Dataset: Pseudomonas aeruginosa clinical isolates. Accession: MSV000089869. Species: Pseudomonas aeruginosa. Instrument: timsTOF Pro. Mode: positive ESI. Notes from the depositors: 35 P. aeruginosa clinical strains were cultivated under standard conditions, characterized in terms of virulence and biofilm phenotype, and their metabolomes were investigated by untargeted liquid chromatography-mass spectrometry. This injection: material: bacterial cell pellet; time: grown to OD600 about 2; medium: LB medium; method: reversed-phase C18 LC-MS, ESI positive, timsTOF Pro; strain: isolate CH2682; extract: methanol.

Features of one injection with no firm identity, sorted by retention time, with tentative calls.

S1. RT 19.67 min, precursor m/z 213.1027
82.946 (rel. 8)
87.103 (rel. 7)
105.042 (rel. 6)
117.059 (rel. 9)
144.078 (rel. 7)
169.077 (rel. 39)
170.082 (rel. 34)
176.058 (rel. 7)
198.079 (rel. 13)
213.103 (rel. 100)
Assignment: Composition C13H13N2O+; not identified further. This scan alone may not settle the call.

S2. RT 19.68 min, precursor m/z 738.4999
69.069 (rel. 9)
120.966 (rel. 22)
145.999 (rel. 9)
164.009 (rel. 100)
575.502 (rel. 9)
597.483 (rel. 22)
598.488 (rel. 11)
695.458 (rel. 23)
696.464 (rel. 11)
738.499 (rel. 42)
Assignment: Mass differences fit C2H8NO4P to 597.483.

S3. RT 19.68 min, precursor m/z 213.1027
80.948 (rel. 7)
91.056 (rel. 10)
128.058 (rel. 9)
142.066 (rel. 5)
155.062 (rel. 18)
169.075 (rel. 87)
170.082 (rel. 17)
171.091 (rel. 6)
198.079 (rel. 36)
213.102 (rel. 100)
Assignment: Likely formula C13H12N2O ([M+H]+, ion C13H13N2O+). This scan alone may not settle the call.
Peaks:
213.102 precursor
198.079 C12H10N2O+•
171.091 C11H11N2+ (C2H2O lost)
169.075 C11H9N2+ (C2H4O lost)
Structure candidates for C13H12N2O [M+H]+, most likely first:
Harmine, COc1ccc2c(c1)[nH]c1c(C)nccc12: 33%
6-Methoxyharman, COc1ccc2[nH]c3c(C)nccc3c2c1: 12%
7-methoxy-1-methyl-2H-pyrido[3,4-b]indole, COc1ccc2c3cc[nH]c(C)c-3nc2c1: 4%
not listed: 51%

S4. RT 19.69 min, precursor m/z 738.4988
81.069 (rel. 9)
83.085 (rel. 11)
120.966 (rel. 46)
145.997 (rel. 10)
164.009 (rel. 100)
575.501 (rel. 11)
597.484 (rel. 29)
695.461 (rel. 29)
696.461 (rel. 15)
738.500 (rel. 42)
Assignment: Fragments with one fitting formula: 81.069 C6H9+.

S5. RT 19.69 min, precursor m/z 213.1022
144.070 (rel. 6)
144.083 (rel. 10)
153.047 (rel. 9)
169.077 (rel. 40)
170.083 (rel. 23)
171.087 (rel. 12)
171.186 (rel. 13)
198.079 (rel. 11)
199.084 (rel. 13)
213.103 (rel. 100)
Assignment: Composition C13H13N2O+; not identified further. This scan alone may not settle the call.

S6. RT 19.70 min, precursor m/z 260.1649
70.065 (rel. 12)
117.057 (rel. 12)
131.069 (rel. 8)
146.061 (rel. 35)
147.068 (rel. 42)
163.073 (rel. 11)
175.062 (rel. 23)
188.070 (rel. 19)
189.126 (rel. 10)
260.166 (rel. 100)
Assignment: [M+H]+ of C16H21NO2; best candidate, uncertain: 2-heptyl-3-hydroxy-4(1H)-Quinolone, CCCCCCCc1nc2ccccc2c(O)c1O.
Peaks:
260.166 precursor
188.070 C11H10NO2+ (C5H12 lost)
175.062 C10H9NO2+•
147.068 C9H9NO+•
117.057 C8H7N+•
70.065 C4H8N+
Structure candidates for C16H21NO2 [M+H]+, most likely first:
2-heptyl-3-hydroxy-4(1H)-Quinolone, CCCCCCCc1nc2ccccc2c(O)c1O: 55%
not listed: 45%

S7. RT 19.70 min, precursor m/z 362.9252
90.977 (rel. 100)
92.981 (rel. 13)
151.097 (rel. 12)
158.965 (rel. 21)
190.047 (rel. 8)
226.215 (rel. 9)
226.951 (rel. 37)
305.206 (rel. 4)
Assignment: Likely inorganic or metal-containing ion.

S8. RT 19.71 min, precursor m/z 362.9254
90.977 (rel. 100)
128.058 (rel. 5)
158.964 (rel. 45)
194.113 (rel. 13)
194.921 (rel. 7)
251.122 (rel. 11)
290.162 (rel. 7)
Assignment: Likely inorganic or metal-containing ion.

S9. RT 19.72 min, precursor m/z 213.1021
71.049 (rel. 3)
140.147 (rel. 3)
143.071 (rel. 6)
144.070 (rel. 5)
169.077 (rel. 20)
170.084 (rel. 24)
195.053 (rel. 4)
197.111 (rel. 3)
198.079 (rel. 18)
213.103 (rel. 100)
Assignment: Likely formula C13H12N2O ([M+H]+, ion C13H13N2O+). This scan alone may not settle the call.
Peaks:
213.103 precursor
198.079 C12H10N2O+•
170.084 C11H10N2+•
71.049 C4H7O+
Structure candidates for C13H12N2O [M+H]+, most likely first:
Harmine, COc1ccc2c(c1)[nH]c1c(C)nccc12: 39%
6-Methoxyharman, COc1ccc2[nH]c3c(C)nccc3c2c1: 15%
4-Methoxy-1-methyl-9h-pyrido[3,4-b]indole, COc1cnc(C)c2[nH]c3ccccc3c12: 3%
not listed: 43%

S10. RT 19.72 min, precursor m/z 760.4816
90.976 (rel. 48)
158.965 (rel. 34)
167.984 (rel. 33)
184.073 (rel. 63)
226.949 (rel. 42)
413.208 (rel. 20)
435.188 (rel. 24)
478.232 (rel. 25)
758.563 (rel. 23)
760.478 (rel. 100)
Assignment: No annotation.

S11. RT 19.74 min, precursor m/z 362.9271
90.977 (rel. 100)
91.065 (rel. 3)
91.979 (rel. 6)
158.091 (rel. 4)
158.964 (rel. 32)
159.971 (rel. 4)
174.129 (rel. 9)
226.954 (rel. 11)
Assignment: Likely inorganic or metal-containing ion.

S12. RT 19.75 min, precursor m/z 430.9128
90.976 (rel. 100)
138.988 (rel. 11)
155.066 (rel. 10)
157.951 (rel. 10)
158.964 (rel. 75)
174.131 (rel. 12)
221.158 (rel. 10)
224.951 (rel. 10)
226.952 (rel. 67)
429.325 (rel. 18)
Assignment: Likely inorganic or metal-containing ion.

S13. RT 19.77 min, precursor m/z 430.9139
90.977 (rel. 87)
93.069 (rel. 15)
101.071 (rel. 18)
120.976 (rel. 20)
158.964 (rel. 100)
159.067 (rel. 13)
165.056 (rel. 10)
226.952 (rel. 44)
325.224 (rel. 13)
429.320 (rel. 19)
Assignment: Likely inorganic or metal-containing ion.

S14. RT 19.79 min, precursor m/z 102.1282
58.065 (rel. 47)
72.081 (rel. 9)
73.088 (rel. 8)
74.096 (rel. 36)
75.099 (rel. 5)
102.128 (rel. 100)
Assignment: Likely Triethylamine, CCN(CC)CC (C6H15N, [M+H]+). This scan alone may not settle the call.
Peaks:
102.128 precursor
74.096 C4H12N+ (C2H4 lost)
72.081 C4H10N+ (C2H6 lost)
58.065 C3H8N+ (C3H8 lost)
Structure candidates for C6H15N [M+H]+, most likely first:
Triethylamine, CCN(CC)CC: 76%
not listed: 24%

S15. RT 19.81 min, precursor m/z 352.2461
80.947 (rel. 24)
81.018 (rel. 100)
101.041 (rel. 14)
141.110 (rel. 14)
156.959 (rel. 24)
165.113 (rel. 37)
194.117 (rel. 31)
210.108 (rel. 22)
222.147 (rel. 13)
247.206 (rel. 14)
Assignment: Ion formula probably C18H35NNaO4+. This scan alone may not settle the call.

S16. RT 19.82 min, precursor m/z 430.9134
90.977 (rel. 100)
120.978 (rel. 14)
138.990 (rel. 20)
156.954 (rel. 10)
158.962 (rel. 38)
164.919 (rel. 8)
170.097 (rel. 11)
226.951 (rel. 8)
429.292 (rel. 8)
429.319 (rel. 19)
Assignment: Likely inorganic or metal-containing ion. This scan alone may not settle the call.

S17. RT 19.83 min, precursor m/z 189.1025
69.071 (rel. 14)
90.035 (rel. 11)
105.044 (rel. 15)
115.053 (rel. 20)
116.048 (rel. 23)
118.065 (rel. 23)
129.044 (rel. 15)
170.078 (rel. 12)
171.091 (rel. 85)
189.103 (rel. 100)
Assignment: Likely formula C11H12N2O ([M+H]+, ion C11H13N2O+).
Peaks:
189.103 precursor
171.091 C11H11N2+ (H2O lost)
129.044 C8H5N2+ (C3H8O lost)
118.065 C8H8N+ (C3H5NO lost)
90.035 C6H4N+ (C5H9NO lost)

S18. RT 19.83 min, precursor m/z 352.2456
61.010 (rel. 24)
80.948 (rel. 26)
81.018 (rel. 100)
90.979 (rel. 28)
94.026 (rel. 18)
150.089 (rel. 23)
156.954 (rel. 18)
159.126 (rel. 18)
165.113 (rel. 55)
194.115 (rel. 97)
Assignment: Likely formula C18H35NO4 ([M+Na]+, ion C18H35NNaO4+).
Peaks:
194.115 C9H17NNaO2+
150.089 C7H13NNaO+
94.026 C3H5NNaO+
81.018 CH5O4+
Structure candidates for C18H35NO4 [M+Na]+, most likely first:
CCCCCCCCC1OOC(CCCCCCCC(N)=O)O1 (in silico): 18%
not listed: 82%

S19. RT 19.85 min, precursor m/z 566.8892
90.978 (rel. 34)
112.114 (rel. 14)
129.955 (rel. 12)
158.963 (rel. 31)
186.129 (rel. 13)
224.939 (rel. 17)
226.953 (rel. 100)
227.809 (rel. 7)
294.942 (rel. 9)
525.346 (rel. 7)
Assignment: Likely inorganic or metal-containing ion.

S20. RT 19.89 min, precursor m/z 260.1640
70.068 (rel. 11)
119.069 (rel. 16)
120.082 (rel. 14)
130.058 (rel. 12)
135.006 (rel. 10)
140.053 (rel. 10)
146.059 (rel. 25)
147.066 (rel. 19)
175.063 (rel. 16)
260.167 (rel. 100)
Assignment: Unassigned.

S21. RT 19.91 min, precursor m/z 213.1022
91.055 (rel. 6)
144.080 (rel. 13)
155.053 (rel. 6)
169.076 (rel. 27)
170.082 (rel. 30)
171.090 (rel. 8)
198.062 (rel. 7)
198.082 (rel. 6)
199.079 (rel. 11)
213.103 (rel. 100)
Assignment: Composition C13H13N2O+; not identified further. This scan alone may not settle the call.

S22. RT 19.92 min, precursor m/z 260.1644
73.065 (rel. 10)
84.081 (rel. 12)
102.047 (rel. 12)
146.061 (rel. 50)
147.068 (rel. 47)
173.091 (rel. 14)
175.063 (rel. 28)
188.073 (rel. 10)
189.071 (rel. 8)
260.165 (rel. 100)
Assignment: Likely 2-heptyl-3-hydroxy-4(1H)-Quinolone, CCCCCCCc1nc2ccccc2c(O)c1O (C16H21NO2, [M+H]+). This scan alone may not settle the call.
Peaks:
260.165 precursor
175.063 C10H9NO2+•
147.068 C9H9NO+•
146.061 C9H8NO+
102.047 C8H6+•
84.081 C5H10N+
73.065 C4H9O+
Structure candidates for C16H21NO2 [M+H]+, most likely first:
2-heptyl-3-hydroxy-4(1H)-Quinolone, CCCCCCCc1nc2ccccc2c(O)c1O: 75%
not listed: 25%

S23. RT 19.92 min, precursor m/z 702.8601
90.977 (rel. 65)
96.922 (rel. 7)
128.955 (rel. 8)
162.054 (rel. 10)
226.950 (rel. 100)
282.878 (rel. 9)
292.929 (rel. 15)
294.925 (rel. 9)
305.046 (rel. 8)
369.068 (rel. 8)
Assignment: Probably not a sample metabolite as such: salt cluster ion, C7H14O21P2Na9+. This scan alone may not settle the call.

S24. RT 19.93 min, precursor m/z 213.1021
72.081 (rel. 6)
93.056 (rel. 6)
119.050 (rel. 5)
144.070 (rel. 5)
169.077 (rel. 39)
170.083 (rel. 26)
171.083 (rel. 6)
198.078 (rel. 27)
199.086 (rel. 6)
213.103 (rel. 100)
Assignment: Likely formula C13H12N2O ([M+H]+, ion C13H13N2O+). This scan alone may not settle the call.
Peaks:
213.103 precursor
198.078 C12H10N2O+•
170.083 C11H10N2+•
169.077 C11H9N2+ (C2H4O lost)
119.050 C8H7O+ (C5H6N2 lost)
93.056 C6H7N+•
Structure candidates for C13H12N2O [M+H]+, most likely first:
Harmine, COc1ccc2c(c1)[nH]c1c(C)nccc12: 31%
6-Methoxyharman, COc1ccc2[nH]c3c(C)nccc3c2c1: 8%
not listed: 61%

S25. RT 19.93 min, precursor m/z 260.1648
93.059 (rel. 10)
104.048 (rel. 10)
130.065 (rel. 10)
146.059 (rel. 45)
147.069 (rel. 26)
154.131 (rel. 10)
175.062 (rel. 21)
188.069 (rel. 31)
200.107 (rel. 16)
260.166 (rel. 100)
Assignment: Composition C16H22NO2+; not identified further. This scan alone may not settle the call.

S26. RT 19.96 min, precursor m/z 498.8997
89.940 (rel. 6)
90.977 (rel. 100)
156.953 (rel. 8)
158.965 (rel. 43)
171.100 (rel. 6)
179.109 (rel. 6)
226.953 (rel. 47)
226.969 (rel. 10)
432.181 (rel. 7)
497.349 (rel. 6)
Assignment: Probably not a sample metabolite as such: salt cluster ion, C7H3O10F6Na6+.

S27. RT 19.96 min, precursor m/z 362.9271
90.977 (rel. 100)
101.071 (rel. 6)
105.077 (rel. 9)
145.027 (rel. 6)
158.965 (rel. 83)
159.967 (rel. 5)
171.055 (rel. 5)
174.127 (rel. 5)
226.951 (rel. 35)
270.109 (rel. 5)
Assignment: Probably not a sample metabolite as such: salt cluster ion, C5H5O10Na6+.

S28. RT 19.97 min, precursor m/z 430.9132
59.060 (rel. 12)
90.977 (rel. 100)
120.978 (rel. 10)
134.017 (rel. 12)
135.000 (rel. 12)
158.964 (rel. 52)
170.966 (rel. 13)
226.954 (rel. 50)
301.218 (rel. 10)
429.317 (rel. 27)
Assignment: Likely inorganic or metal-containing ion.

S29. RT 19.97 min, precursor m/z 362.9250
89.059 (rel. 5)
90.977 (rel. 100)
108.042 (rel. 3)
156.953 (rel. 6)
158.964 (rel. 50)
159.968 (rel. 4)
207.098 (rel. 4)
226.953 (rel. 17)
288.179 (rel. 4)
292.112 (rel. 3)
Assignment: Probably not a sample metabolite as such: salt cluster ion, C5H5O10Na6+.

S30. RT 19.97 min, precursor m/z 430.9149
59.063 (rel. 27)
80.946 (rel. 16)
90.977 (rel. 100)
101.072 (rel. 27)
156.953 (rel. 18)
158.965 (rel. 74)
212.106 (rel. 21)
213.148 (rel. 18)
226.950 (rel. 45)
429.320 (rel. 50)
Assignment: Likely inorganic or metal-containing ion.

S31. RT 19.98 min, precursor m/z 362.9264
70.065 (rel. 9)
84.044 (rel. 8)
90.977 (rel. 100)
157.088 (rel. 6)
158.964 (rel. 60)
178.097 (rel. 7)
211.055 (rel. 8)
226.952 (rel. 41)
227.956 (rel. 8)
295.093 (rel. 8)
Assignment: Likely inorganic or metal-containing ion.

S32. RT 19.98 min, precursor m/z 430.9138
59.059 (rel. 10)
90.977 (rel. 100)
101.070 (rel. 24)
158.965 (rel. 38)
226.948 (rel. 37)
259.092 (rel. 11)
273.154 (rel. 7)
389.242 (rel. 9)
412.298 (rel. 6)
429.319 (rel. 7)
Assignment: Probably not a sample metabolite as such: salt cluster ion, C6H6O12Na7+.

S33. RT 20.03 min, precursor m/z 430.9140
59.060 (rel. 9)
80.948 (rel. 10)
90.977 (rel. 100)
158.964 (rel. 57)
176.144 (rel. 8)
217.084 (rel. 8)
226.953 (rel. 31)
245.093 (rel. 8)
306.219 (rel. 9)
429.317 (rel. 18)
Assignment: Likely inorganic or metal-containing ion.

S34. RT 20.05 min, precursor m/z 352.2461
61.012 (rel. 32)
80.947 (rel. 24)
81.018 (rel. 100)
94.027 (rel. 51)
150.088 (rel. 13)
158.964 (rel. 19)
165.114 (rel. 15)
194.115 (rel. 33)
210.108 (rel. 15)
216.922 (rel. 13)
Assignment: Likely formula C18H35NO4 ([M+Na]+, ion C18H35NNaO4+). This scan alone may not settle the call.
Peaks:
194.115 C9H17NNaO2+
150.088 C7H13NNaO+
94.027 C3H5NNaO+
81.018 CH5O4+
Structure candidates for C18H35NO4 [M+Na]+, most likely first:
CCCCCCCCC1OOC(CCCCCCCC(N)=O)O1 (in silico): 14%
not listed: 86%
